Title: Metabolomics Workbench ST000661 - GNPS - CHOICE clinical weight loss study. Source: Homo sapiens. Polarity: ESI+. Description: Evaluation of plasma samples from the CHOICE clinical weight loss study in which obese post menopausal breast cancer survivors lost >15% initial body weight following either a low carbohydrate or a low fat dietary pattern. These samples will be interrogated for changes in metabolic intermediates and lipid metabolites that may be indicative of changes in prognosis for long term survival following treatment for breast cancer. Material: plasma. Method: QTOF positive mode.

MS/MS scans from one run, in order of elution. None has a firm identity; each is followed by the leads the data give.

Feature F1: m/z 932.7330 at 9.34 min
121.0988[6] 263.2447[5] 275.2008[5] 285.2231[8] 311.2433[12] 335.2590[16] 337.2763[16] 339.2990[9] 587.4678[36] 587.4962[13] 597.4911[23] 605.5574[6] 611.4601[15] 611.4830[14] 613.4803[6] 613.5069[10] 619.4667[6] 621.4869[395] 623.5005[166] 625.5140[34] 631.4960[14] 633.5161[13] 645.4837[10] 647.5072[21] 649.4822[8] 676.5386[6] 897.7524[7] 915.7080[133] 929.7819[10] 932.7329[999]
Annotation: Ion formula probably C59H98NO7+. Estimated probability 0.59.
Peaks:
- 932.7329: C59H98NO7+ precursor
- 915.7080: C59H95O7+
- 647.5072: C43H67O4+
- 623.5005: C41H67O4+
- 621.4869: C41H65O4+
- 587.4678: C37H63O5+

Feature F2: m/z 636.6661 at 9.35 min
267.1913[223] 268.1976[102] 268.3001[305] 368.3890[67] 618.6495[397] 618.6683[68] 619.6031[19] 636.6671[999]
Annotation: Composition C42H86NO2+; not identified further. This scan alone may not settle the call.

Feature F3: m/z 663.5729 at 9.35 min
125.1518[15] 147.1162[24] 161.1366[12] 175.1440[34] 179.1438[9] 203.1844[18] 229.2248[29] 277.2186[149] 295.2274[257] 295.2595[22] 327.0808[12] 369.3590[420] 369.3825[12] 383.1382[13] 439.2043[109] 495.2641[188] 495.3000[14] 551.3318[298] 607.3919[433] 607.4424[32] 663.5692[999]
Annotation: Ion formula probably C45H75O3+. This ion alone may not settle the call.

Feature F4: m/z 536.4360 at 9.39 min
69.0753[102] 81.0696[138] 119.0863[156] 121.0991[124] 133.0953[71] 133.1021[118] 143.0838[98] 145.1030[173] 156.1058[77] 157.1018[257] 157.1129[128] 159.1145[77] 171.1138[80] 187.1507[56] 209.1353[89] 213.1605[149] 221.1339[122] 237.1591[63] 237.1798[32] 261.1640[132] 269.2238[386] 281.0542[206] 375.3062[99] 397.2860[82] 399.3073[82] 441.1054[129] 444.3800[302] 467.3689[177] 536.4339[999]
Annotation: Fragments with one fitting formula: 157.1018 C12H13+, 133.1021 C10H13+, 119.0863 C9H11+, 81.0696 C6H9+.

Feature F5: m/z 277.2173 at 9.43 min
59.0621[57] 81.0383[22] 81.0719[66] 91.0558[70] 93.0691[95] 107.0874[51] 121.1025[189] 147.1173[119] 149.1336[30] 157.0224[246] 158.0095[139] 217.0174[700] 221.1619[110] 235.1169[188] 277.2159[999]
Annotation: Ion formula probably C18H29O2+. This scan alone may not settle the call.

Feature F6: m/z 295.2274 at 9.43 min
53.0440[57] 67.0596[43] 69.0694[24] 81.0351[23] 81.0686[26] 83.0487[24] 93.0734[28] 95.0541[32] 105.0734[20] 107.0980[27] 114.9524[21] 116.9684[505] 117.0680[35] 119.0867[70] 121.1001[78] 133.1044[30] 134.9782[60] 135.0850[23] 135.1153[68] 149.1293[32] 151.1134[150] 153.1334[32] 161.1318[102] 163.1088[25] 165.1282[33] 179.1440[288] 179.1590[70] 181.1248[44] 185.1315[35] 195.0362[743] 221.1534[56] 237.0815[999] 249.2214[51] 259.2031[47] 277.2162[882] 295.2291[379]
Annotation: Ion formula probably C18H31O3+. This ion alone may not settle the call. Much of the strong signal is not assigned to this ion.

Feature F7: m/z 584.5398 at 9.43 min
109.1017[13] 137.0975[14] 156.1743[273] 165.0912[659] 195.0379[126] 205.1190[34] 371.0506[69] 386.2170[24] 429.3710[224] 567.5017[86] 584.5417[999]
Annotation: Formula candidates: C39H70NO2+, score 0.88. If right, neutral C39H69NO2, [M+H]+. Under C39H70NO2+: peaks explained: 429.3710 C29H49O2+, 165.0912 C10H13O2+, 156.1743 C10H22N+.

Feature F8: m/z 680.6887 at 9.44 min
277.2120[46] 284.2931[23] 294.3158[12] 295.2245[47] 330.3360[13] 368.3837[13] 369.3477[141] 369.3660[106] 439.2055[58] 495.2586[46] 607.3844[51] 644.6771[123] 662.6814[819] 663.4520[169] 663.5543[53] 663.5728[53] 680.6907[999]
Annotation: Probably Cer 44:0;O2, C44H89NO3, as [M+H]+. This scan alone may not settle the call. Estimated probability 0.87.
Peaks:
- 680.6907: C44H90NO3+ precursor
- 662.6814: C44H88NO2+

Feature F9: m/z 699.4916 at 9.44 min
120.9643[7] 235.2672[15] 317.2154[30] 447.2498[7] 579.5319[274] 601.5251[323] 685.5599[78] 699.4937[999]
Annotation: Ion formula probably C37H73NaO8P+. This scan alone may not settle the call.

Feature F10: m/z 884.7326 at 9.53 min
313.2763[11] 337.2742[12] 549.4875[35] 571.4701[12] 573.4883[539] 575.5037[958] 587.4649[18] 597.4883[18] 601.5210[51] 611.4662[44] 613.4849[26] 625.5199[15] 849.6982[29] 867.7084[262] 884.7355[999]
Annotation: Ion formula probably C55H98NO7+.
Peaks:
- 884.7355: C55H98NO7+ precursor
- 867.7084: C55H95O7+
- 611.4662: C39H63O5+
- 601.5210: C39H69O4+
- 575.5037: C37H67O4+
- 573.4883: C37H65O4+

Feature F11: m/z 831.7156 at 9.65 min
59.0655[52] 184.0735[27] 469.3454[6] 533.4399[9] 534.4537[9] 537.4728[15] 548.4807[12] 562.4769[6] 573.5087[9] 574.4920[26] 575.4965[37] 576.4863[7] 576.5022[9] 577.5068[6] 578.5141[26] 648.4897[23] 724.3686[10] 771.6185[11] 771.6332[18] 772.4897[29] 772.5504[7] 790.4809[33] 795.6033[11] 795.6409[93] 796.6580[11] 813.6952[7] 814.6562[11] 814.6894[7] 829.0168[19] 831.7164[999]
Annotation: Ion formula probably C51H95N2O6+. This ion alone may not settle the call.

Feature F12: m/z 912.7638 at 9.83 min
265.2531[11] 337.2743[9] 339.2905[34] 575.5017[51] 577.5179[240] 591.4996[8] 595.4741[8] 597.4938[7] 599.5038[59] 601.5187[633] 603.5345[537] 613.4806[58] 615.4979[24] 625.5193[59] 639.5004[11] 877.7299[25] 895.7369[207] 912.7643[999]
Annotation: Ion formula probably C57H102NO7+.
Peaks:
- 912.7643: C57H102NO7+ precursor
- 895.7369: C57H99O7+
- 625.5193: C41H69O4+
- 613.4806: C39H65O5+
- 603.5345: C39H71O4+
- 601.5187: C39H69O4+
- 599.5038: C39H67O4+
- 577.5179: C37H69O4+
- 575.5017: C37H67O4+
- 339.2905: C21H39O3+

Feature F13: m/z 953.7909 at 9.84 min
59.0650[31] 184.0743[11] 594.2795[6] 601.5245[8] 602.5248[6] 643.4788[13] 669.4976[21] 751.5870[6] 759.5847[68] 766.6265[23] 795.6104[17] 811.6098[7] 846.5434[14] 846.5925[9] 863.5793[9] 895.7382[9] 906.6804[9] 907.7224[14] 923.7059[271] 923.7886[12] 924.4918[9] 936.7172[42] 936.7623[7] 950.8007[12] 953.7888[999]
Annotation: Composition C59H105N2O7+; not identified further. This ion alone may not settle the call.

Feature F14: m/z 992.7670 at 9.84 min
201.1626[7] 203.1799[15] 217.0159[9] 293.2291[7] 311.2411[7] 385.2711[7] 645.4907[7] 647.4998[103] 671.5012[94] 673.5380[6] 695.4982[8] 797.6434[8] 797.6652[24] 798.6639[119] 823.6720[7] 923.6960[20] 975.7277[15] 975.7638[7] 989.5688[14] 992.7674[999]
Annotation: Ion formula probably C65H102NO6+. Estimated probability 0.81.
Peaks:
- 992.7674: C65H102NO6+ precursor
- 923.6960: C60H93NO6+•
- 798.6639: C50H88NO6+
- 797.6652: C51H89O6+
- 797.6434: C54H85O4+
- 671.5012: C45H67O4+
- 203.1799: C15H23+

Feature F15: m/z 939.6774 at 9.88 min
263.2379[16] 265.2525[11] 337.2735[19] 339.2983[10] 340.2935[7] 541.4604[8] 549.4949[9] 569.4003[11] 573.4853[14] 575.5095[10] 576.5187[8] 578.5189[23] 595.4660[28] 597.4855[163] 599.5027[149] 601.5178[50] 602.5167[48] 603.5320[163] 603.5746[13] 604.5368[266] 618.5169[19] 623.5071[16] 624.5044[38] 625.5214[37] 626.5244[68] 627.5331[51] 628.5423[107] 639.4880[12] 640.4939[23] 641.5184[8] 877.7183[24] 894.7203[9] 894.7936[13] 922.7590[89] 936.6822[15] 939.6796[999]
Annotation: Ion formula probably C59H96KO6+.
Peaks:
- 939.6796: C59H96KO6+ precursor
- 639.4880: C43H68KO+
- 628.5423: C41H72O4+•
- 627.5331: C41H71O4+
- 626.5244: C41H70O4+•
- 625.5214: C41H69O4+
- 624.5044: C43H69K+•
- 623.5071: C41H67O4+
- 604.5368: C41H73K+•
- 603.5746: C40H75O3+
- 603.5320: C39H71O4+
- 602.5167: C41H71K+•
- 601.5178: C39H69O4+
- 599.5027: C39H67O4+
- 595.4660: C41H64K+
- 573.4853: C37H65O4+
- 337.2735: C21H37O3+
- 265.2525: C18H33O+
- 263.2379: C18H31O+

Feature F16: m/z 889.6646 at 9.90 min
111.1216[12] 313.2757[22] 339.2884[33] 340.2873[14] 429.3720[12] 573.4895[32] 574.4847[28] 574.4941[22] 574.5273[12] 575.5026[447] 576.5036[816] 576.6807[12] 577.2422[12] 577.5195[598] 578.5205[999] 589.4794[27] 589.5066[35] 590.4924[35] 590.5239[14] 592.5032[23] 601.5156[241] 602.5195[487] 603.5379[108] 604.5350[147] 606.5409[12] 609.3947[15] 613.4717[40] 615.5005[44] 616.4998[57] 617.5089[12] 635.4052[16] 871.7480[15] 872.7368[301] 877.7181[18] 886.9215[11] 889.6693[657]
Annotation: Ion formula probably C55H94KO6+.
Peaks:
- 889.6693: C55H94KO6+ precursor
- 615.5005: C39H67O5+
- 613.4717: C41H66KO+
- 604.5350: C41H73K+•
- 603.5379: C39H71O4+
- 602.5195: C41H71K+•
- 578.5205: C39H71K+•
- 577.5195: C37H69O4+
- 576.5036: C39H69K+•
- 575.5026: C37H67O4+
